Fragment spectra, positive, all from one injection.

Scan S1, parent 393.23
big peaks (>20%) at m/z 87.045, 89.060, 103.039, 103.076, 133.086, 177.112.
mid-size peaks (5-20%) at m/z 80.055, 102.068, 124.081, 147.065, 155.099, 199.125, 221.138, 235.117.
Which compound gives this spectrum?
By mass alone: 133.086 C6H13O3+, 103.076 C5H11O2+, 103.039 C4H7O3+, 89.060 C4H9O2+, 87.045 C4H7O2+. Often a marker: 133.086 (polyethylene glycol unit), 89.060 (polyethylene glycol unit); isomers are possible. Formula: undetermined. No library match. Observed at 3.6 min.

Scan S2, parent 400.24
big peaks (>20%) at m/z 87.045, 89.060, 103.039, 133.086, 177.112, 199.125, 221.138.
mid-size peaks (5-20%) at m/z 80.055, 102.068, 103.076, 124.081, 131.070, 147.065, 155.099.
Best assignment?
By mass alone: 133.086 C6H13O3+, 131.070 C6H11O3+, 103.076 C5H11O2+, 103.039 C4H7O3+, 89.060 C4H9O2+, 87.045 C4H7O2+. Often a marker: 133.086 (polyethylene glycol unit), 89.060 (polyethylene glycol unit); isomers are possible. Formula: undetermined. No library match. Observed at 3.7 min.

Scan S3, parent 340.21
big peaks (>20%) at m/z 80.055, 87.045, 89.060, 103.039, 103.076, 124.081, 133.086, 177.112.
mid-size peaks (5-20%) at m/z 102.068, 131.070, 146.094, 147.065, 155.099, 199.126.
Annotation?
By mass alone: 147.065 C6H11O4+, 133.086 C6H13O3+, 131.070 C6H11O3+, 103.076 C5H11O2+, 103.039 C4H7O3+, 89.060 C4H9O2+, 87.045 C4H7O2+. Often a marker: 133.086 (polyethylene glycol unit), 89.060 (polyethylene glycol unit); isomers are possible. Formula: undetermined. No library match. Observed at 3.6 min.

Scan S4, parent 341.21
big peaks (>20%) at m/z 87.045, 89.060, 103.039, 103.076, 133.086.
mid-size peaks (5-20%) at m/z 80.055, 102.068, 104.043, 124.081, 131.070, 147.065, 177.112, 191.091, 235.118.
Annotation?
By mass alone: 133.086 C6H13O3+, 131.070 C6H11O3+, 103.076 C5H11O2+, 103.039 C4H7O3+, 89.060 C4H9O2+, 87.045 C4H7O2+. Often a marker: 133.086 (polyethylene glycol unit), 89.060 (polyethylene glycol unit); isomers are possible. Formula: undetermined. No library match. Observed at 3.6 min.

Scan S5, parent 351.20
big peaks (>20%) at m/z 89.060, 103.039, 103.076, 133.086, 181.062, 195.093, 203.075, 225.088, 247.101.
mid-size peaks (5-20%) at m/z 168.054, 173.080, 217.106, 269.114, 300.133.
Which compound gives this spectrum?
By mass alone: 133.086 C6H13O3+, 103.076 C5H11O2+, 103.039 C4H7O3+, 89.060 C4H9O2+. Often a marker: 133.086 (polyethylene glycol unit), 89.060 (polyethylene glycol unit); isomers are possible. Formula: undetermined. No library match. Observed at 3.6 min.

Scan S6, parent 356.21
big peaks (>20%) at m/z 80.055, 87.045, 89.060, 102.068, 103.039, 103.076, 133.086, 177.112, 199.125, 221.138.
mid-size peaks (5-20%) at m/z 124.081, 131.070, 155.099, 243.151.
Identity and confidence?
By mass alone: 133.086 C6H13O3+, 131.070 C6H11O3+, 103.076 C5H11O2+, 103.039 C4H7O3+, 89.060 C4H9O2+, 87.045 C4H7O2+. Often a marker: 133.086 (polyethylene glycol unit), 89.060 (polyethylene glycol unit); isomers are possible. Formula: undetermined. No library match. Observed at 3.6 min.

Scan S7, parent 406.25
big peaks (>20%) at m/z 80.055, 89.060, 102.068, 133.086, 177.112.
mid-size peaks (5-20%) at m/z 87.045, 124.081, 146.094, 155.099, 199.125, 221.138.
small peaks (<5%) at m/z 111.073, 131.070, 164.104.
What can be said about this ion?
By mass alone: 133.086 C6H13O3+, 89.060 C4H9O2+, 87.045 C4H7O2+. Often a marker: 133.086 (polyethylene glycol unit), 89.060 (polyethylene glycol unit); isomers are possible. Formula: undetermined. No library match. Observed at 3.7 min.

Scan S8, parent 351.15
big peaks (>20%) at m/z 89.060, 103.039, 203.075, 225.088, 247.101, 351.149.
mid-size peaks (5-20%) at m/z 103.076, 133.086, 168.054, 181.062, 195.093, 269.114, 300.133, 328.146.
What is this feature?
By mass alone: 133.086 C6H13O3+, 103.076 C5H11O2+, 103.039 C4H7O3+, 89.060 C4H9O2+. Often a marker: 133.086 (polyethylene glycol unit), 89.060 (polyethylene glycol unit); isomers are possible. Formula: undetermined. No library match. Observed at 3.6 min.

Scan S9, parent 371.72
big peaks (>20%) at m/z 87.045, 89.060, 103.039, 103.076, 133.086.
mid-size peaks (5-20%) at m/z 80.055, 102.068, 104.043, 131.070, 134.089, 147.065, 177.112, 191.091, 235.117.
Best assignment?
By mass alone: 133.086 C6H13O3+, 131.070 C6H11O3+, 103.076 C5H11O2+, 103.039 C4H7O3+, 89.060 C4H9O2+, 87.045 C4H7O2+. Often a marker: 133.086 (polyethylene glycol unit), 89.060 (polyethylene glycol unit); isomers are possible. Formula: undetermined. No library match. Observed at 3.6 min.

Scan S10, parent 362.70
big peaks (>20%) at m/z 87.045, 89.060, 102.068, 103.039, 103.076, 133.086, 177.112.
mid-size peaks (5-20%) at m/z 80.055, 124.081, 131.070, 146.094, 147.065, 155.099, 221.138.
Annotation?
By mass alone: 133.086 C6H13O3+, 131.070 C6H11O3+, 103.076 C5H11O2+, 103.039 C4H7O3+, 89.060 C4H9O2+, 87.045 C4H7O2+. Often a marker: 133.086 (polyethylene glycol unit), 89.060 (polyethylene glycol unit); isomers are possible. Formula: undetermined. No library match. Observed at 3.6 min.

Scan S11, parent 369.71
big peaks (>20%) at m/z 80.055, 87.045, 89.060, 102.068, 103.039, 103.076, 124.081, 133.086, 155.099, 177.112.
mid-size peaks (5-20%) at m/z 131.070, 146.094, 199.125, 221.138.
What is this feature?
By mass alone: 133.086 C6H13O3+, 131.070 C6H11O3+, 103.076 C5H11O2+, 103.039 C4H7O3+, 89.060 C4H9O2+, 87.045 C4H7O2+. Often a marker: 133.086 (polyethylene glycol unit), 89.060 (polyethylene glycol unit); isomers are possible. Formula: undetermined. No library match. Observed at 3.6 min.

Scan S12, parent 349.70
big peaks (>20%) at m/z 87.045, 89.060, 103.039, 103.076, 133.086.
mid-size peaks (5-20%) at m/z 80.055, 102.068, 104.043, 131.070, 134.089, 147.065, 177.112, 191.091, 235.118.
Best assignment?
By mass alone: 147.065 C6H11O4+, 133.086 C6H13O3+, 131.070 C6H11O3+, 103.076 C5H11O2+, 103.039 C4H7O3+, 89.060 C4H9O2+, 87.045 C4H7O2+. Often a marker: 133.086 (polyethylene glycol unit), 89.060 (polyethylene glycol unit); isomers are possible. Formula: undetermined. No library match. Observed at 3.5 min.

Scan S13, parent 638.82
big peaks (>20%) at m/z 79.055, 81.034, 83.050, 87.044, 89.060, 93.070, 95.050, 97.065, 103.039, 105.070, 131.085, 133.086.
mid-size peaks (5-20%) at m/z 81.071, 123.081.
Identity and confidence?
By mass alone: 133.086 C6H13O3+, 131.085 C10H11+, 123.081 C8H11O+, 105.070 C8H9+, 103.039 C4H7O3+, 97.065 C6H9O+, 95.050 C6H7O+, 93.070 C7H9+, 89.060 C4H9O2+, 87.044 C4H7O2+, 83.050 C5H7O+, 81.034 C5H5O+, 79.055 C6H7+. Often a marker: 133.086 (polyethylene glycol unit), 89.060 (polyethylene glycol unit); isomers are possible. Formula: undetermined. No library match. Observed at 3.7 min.

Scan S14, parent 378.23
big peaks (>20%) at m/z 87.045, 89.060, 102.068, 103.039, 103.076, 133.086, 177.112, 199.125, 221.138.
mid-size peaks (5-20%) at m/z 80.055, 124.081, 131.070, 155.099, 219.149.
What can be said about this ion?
By mass alone: 133.086 C6H13O3+, 131.070 C6H11O3+, 103.076 C5H11O2+, 103.039 C4H7O3+, 89.060 C4H9O2+, 87.045 C4H7O2+. Often a marker: 133.086 (polyethylene glycol unit), 89.060 (polyethylene glycol unit); isomers are possible. Formula: undetermined. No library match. Observed at 3.6 min.

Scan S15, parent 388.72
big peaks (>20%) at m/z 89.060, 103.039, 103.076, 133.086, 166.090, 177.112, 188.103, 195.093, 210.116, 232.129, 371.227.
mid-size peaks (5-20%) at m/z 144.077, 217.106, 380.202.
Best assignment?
By mass alone: 144.077 C5H10N3O2+, 133.086 C6H13O3+, 103.076 C5H11O2+, 103.039 C4H7O3+, 89.060 C4H9O2+. Often a marker: 133.086 (polyethylene glycol unit), 89.060 (polyethylene glycol unit); isomers are possible. Formula: undetermined. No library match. Observed at 3.6 min.

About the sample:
Source: Homo sapiens
Acquired on: Q Exactive
Study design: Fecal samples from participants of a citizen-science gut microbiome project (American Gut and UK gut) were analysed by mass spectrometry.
Sample: method: Q Exactive; material: feces
Study: AMG SeedGrant
Repository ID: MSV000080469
